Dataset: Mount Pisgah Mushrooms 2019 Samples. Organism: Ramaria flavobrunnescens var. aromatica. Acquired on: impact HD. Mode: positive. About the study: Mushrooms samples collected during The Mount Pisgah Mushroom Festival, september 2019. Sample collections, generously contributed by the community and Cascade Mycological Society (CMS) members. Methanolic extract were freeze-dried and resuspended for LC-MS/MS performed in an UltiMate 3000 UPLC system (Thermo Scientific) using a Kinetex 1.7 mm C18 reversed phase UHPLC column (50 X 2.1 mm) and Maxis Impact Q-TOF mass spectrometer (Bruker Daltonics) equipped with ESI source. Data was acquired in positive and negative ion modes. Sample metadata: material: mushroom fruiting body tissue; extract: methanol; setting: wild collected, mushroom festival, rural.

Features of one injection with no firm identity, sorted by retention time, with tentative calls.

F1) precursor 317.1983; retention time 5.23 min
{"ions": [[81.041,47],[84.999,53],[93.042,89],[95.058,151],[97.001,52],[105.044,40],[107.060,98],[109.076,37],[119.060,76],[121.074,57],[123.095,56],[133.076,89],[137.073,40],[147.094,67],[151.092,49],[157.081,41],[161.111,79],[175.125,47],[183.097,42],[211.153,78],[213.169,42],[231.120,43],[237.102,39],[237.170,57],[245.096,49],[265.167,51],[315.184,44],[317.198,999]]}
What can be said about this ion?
Fragments with one fitting formula: 133.076 C8H9N2+, 119.060 C7H7N2+, 107.060 C6H7N2+. No confident formula. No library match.

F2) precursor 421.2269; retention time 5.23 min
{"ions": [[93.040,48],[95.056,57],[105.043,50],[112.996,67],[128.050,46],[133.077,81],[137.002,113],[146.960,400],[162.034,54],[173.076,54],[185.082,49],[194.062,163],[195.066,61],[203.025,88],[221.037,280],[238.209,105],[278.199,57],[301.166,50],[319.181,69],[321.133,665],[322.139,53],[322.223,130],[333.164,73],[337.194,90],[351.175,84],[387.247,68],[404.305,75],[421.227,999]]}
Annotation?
Fragments with one fitting formula: 128.050 C9H6N+. No confident formula. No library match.

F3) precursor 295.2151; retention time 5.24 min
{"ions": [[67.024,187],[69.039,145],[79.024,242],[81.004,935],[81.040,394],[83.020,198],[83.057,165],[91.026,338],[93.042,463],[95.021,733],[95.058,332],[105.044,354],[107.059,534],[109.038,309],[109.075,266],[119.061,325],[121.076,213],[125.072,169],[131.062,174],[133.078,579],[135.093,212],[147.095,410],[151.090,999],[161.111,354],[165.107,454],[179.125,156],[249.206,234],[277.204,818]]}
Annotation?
Neutral losses: H2O to 277.204. Fragments with one fitting formula: 121.076 C7H9N2+, 119.061 C7H7N2+. No confident formula. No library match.

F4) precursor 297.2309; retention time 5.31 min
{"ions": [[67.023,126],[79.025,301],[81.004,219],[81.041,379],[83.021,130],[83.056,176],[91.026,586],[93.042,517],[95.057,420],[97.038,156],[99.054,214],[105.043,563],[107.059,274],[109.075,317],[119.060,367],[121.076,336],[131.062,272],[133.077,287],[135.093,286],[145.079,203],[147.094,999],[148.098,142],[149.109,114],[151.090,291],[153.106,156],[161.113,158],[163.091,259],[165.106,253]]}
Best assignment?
Fragments with one fitting formula: 121.076 C7H9N2+, 119.060 C7H7N2+, 109.075 C6H9N2+. No confident formula. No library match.

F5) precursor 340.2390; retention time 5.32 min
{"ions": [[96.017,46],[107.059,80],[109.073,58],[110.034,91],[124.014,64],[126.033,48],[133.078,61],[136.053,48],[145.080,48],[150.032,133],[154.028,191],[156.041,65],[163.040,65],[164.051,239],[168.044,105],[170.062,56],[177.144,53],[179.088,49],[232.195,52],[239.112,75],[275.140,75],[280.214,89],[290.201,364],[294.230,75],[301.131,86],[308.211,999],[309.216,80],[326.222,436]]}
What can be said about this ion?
Neutral losses: CH4O to 308.211. Ion formula probably C21H30N3O+.
Ranked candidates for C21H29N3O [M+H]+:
  disopyramide, CC(C)N(CCC(C(N)=O)(c1ccccc1)c1ccccn1)C(C)C 11%
  not listed 89%

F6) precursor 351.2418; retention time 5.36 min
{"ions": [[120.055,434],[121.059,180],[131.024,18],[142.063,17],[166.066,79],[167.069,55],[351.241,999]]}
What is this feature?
Ion formula probably C23H31N2O+. This scan alone may not settle the call.

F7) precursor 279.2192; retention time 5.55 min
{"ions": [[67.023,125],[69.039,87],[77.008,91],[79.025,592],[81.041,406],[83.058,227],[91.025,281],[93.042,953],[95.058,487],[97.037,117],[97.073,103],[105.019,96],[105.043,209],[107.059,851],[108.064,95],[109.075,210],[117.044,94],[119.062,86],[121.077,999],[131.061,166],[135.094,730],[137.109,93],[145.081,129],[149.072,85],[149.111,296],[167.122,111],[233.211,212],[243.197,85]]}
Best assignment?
No confident formula. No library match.

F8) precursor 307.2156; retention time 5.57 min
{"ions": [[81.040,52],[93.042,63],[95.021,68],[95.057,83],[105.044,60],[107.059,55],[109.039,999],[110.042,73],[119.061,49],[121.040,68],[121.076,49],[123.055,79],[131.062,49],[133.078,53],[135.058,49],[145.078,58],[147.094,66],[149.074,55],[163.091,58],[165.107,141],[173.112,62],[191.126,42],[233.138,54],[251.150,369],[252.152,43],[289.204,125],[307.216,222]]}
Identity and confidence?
Neutral losses: H2O to 289.204. No confident formula. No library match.
